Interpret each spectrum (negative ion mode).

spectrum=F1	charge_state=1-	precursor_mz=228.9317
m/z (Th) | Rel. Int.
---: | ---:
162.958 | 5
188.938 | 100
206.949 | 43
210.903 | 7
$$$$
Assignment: Likely inorganic or metal-containing ion. This scan alone may not settle the call. Estimated probability 0.76. Retention 22.2 min. Collision energy 35.

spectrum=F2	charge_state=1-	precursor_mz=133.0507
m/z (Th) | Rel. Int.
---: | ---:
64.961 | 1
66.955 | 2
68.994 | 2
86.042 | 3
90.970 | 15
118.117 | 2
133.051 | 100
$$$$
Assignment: Ion formula probably C5H9O4-. This scan alone may not settle the call. Retention 22.3 min. Collision energy 35.

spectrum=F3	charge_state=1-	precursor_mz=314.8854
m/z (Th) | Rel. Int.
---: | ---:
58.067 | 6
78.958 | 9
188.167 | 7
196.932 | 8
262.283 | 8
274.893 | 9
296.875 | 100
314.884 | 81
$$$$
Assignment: Likely inorganic or metal-containing ion. This scan alone may not settle the call. Estimated probability 0.78. Retention 22.2 min. Collision energy 35.

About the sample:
Source: Mus musculus
Instrument: Thermo Q Exactive Orbitrap
Run details: health: diabetic pregnancy (hyperglycemic); treatment: 13C-glucose infusion of dam for 3 hours; genotype: Akita diabetic dam; time: embryonic day 12; material: fetal heart; chromatography: HILIC; SeQuant ZIC-HILIC (150 x 2.1mm,5um)
Title: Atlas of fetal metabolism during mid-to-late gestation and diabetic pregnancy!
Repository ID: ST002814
